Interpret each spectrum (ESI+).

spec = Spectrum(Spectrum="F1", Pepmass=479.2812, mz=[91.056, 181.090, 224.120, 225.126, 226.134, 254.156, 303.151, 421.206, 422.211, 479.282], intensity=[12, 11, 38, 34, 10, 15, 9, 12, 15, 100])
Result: Formula: undetermined. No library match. Elutes at 10.9 min.

spec = Spectrum(Spectrum="F2", Pepmass=351.1797, mz=[123.042, 123.081, 193.088, 223.094, 235.098, 237.114, 293.137, 349.167, 349.197, 351.179], intensity=[28, 31, 29, 28, 81, 33, 100, 34, 27, 53], annotation=["", "", "", "", "C11H16NaO4+", "", "C14H22NaO5+", "", "", "C17H28NaO6+ precursor"])
Result: Likely formula C17H28O6 ([M+Na]+, ion C17H28NaO6+). Elutes at 10.9 min.

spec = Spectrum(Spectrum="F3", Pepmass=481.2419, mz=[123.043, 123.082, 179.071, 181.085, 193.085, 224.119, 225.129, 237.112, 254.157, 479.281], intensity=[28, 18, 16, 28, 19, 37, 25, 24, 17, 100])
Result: Formula: undetermined. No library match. Elutes at 11.2 min.

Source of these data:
Source given for the study: food metagenome
Mass spectrometer: maXis
Run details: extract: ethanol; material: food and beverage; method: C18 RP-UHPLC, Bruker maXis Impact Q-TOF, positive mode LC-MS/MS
Title: Global Foodomics dataset 3500
Repository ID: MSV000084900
